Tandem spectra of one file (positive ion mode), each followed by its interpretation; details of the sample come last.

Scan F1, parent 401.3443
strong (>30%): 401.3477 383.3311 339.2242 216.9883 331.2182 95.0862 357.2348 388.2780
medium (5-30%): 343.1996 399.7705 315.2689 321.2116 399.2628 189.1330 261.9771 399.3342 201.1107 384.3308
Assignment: Fragments with one fitting formula: 95.0862 C7H11+. Eluted at 7.7 min.

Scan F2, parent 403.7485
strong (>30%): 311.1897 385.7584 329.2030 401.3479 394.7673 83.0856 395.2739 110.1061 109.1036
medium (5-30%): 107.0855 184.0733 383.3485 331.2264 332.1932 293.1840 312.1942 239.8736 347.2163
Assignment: Fragments with one fitting formula: 83.0856 C6H11+. Eluted at 7.8 min.

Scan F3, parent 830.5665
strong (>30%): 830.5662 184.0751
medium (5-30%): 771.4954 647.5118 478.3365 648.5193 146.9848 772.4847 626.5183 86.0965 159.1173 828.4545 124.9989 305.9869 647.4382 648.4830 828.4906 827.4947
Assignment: Tentatively the lipid PC 40:7;O (C48H82NO9P, [M+H-H2O]+). A better scan would help confirm this. Eluted at 7.5 min.
Fragment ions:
- m/z 830.5662 C48H81NO8P+ (precursor)
- m/z 771.4954 C45H72O8P+ (C3H9N lost)
- m/z 647.5118 C43H67O4+
- m/z 184.0751 C5H15NO4P+
- m/z 159.1173 C12H15+
- m/z 146.9848 C4H4O4P+
- m/z 86.0965 C5H12N+

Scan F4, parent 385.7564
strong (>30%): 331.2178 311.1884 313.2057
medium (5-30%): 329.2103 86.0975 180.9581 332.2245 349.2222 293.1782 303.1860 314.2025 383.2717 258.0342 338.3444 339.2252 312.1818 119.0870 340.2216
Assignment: Fragments with one fitting formula: 119.0870 C9H11+, 86.0975 C5H12N+. Eluted at 7.5 min.

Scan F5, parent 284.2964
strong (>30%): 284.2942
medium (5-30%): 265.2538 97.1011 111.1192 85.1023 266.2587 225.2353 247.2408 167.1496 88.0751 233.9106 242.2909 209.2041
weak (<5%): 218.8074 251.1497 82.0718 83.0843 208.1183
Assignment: Ion formula probably C18H38NO+. Eluted at 7.6 min.

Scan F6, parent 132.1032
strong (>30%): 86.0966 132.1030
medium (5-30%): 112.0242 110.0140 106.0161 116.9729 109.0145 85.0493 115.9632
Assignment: Ion formula probably C6H14NO2+. Eluted at 7.4 min.
Structure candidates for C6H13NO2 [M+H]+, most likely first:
- Leucine, CC(C)CC(N)C(=O)O (12%)
- none of these (88%)
Fragment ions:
- m/z 132.1030 C6H14NO2+ (precursor)
- m/z 86.0966 C5H12N+ (CH2O2 lost)

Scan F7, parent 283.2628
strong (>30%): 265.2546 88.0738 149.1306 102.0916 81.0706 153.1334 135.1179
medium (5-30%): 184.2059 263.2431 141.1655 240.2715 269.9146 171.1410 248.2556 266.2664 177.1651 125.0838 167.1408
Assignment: Ion C18H35O2+, likely [M+H]+ of C18H34O2; structure open. Much of the strong signal is not assigned to this ion. Eluted at 7.6 min.

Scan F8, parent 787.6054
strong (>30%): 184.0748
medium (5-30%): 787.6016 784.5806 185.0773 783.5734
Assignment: Ion formula C44H85NO8P+; adduct and structure open. Likely class: Glycerophospholipids. The selected precursor is its M+1 isotope peak. Eluted at 7.6 min.

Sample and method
Species: Mus musculus
Acquired on: maXis
Sample: material: fetal brain; treatment: poly I:C, no Streptococcus
Title: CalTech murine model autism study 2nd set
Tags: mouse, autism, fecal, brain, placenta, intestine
